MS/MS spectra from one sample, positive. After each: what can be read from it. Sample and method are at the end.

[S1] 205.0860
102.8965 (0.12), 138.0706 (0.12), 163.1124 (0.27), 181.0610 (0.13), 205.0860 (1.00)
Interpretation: Best ion formula, uncertain: C12H13O3+. Retention 25.4 min.

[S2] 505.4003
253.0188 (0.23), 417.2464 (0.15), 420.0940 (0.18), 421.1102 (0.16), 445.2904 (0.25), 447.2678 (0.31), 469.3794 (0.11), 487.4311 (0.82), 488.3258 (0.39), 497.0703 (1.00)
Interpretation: Best ion formula, uncertain: C30H53N2O4+. A better scan would help confirm this. Retention 25.5 min.

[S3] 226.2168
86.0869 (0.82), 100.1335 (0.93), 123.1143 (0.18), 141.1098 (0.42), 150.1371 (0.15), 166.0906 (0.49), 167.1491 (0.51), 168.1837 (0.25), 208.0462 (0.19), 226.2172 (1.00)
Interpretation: Best ion formula, uncertain: C14H28NO+. A better scan would help confirm this. Much of the strong signal is not assigned to this ion. Retention 25.5 min.

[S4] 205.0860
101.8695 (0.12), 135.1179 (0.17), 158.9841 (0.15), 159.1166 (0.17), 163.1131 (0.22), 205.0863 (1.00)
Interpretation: Best ion formula, uncertain: C12H13O3+. Retention 25.5 min.

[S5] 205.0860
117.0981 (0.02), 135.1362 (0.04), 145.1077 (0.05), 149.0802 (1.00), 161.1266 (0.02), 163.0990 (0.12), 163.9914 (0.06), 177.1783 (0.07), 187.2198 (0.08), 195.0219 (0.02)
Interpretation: Best ion formula, uncertain: C12H13O3+. A better scan would help confirm this. Much of the strong signal is not assigned to this ion. Retention 25.5 min.

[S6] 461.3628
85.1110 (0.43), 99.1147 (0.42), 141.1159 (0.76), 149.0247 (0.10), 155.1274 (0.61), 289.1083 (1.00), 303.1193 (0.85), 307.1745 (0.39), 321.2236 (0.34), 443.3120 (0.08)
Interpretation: Ion formula C29H49O4+; adduct and structure open. A better scan would help confirm this. Much of the strong signal is not assigned to this ion. Retention 25.6 min.

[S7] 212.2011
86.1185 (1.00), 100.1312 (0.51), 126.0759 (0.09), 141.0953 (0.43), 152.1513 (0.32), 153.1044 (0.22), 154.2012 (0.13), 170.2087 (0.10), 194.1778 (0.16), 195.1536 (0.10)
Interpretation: Best ion formula, uncertain: C13H26NO+. Much of the strong signal is not assigned to this ion. Retention 25.6 min.

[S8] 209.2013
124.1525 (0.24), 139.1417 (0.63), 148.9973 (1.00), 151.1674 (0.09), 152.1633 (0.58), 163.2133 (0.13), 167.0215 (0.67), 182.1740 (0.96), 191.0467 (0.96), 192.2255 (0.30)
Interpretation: Ion formula C13H25N2+; adduct and structure open. A better scan would help confirm this. Much of the strong signal is not assigned to this ion. Retention 25.8 min.

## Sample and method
Instrument: LTQ Velos ETD
Study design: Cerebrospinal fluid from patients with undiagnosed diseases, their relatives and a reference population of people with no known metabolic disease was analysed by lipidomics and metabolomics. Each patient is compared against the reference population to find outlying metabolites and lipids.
Method: LC-MS/MS lipidomics, positive mode
Run type: pooled QC
Data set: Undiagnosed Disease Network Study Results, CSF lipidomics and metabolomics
